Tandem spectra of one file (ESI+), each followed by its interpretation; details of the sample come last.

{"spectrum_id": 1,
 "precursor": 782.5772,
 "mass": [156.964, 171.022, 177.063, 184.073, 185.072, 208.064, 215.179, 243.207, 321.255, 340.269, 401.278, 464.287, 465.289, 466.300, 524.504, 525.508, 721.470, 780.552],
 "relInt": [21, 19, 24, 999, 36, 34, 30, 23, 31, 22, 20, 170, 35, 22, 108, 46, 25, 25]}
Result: Probably PC 36:4, C44H80NO8P, as [M+H]+. Retention 754 s.
Peak assignments: 184.073 C5H15NO4P+; 464.287 C26H43NO4P+; 524.504 C33H66NO3+

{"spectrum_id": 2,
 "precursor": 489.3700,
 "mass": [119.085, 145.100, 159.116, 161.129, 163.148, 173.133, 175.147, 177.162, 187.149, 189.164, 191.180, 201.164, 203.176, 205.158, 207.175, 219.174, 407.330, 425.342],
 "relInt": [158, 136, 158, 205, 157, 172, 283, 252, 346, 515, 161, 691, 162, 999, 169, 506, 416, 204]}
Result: Ion formula probably C29H49N2O4+. This ion alone may not settle the call. Retention 306 s.
Peak assignments: 119.085 C9H11+; 145.100 C11H13+; 159.116 C12H15+; 161.129 C7H17N2O2+; 163.148 C12H19+; 173.133 C13H17+; 175.147 C13H19+; 177.162 C13H21+; 187.149 C14H19+; 189.164 C14H21+; 191.180 C14H23+; 201.164 C15H21+; 203.176 C10H23N2O2+; 205.158 C14H21O+; 207.175 C14H23O+; 219.174 C15H23O+

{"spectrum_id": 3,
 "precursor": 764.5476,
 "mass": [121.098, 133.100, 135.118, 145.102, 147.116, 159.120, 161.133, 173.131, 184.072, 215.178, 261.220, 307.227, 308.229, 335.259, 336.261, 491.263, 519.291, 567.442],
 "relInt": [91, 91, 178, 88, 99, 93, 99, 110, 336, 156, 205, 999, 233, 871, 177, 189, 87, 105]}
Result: Ion formula probably C40H79NO10P+. This spectrum alone may not be enough to confirm it. Retention 828 s.
Peak assignments: 133.100 C10H13+; 135.118 C10H15+; 145.102 C11H13+; 147.116 C11H15+; 161.133 C12H17+; 173.131 C13H17+; 184.072 C5H15NO4P+; 215.178 C16H23+; 261.220 C18H29O+; 307.227 C19H31O3+; 335.259 C21H35O3+

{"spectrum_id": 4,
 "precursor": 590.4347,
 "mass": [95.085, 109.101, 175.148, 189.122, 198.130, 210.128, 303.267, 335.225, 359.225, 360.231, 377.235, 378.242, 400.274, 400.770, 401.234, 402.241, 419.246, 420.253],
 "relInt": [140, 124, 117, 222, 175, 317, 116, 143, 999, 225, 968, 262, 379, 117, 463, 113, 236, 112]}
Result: Ion formula probably C33H61NNaO6+. This ion alone may not settle the call. Retention 655 s.
Peak assignments: 109.101 C8H13+; 198.130 C14H16N+; 210.128 C15H16N+; 335.225 C20H31O4+; 400.274 C21H38NO6+

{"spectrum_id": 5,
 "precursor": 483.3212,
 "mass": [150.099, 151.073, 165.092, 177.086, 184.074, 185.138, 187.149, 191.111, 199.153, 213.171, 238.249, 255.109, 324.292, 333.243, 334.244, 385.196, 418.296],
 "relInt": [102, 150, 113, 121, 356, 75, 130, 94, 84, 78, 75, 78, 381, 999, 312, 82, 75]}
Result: Ion formula probably C22H48N2O7P+. This ion alone may not settle the call. Retention 389 s.
Peak assignments: 151.073 C9H11O2+; 165.092 C10H13O2+; 177.086 C6H13N2O4+; 187.149 C14H19+; 255.109 C8H20N2O5P+; 324.292 C20H38NO2+

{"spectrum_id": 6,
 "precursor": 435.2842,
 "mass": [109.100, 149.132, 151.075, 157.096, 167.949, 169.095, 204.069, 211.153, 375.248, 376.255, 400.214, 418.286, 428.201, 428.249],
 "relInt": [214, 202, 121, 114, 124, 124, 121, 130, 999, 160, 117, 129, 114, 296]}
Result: Ion formula probably C27H40NaO3+. This ion alone may not settle the call. Retention 701 s.

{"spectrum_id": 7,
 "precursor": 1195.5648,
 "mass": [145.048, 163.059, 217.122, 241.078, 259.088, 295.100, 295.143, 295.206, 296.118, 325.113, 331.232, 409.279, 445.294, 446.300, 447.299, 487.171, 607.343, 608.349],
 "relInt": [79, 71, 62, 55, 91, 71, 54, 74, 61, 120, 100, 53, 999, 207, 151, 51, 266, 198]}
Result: Ion formula probably C56H91O27+. Retention 247 s.
Peak assignments: 145.048 C6H9O4+; 163.059 C6H11O5+; 217.122 C14H17O2+; 295.206 C21H27O+; 325.113 C12H21O10+; 409.279 C20H41O8+; 445.294 C27H41O5+

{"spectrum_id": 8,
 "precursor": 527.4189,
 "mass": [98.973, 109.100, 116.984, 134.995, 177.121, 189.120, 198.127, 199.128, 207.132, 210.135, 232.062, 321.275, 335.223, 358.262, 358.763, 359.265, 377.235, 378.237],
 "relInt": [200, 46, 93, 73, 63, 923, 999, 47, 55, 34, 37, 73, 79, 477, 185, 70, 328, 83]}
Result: Ion formula probably C26H60N2O6P+. This ion alone may not settle the call. Retention 569 s.

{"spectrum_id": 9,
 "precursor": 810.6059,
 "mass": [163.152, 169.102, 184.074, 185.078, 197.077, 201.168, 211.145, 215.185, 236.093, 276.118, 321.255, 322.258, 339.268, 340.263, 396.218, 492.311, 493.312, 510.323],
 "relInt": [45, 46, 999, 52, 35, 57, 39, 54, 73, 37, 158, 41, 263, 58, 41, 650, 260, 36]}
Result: Ion formula probably C46H85NO8P+. Retention 893 s.
Peak assignments: 169.102 C13H13+; 236.093 C12H14NO4+; 492.311 C24H47NO7P+

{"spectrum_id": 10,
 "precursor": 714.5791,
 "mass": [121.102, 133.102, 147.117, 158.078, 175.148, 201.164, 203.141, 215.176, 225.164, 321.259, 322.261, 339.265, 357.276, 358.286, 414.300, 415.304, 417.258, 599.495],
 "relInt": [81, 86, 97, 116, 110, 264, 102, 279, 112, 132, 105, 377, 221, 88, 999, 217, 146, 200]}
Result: Ion formula probably C41H81NO6P+. This ion alone may not settle the call. Retention 806 s.
Peak assignments: 121.102 C9H13+; 133.102 C10H13+; 147.117 C11H15+; 175.148 C13H19+; 201.164 C15H21+; 203.141 C14H19O+; 321.259 C24H33+; 357.276 C24H37O2+; 414.300 C19H45NO6P+

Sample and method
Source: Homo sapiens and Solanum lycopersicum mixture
MS platform: maXis
Serum percent: 0
Material: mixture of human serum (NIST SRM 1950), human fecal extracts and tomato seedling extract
Extract: 70/30 methanol/water, SPE Oasis HLB
Dataset: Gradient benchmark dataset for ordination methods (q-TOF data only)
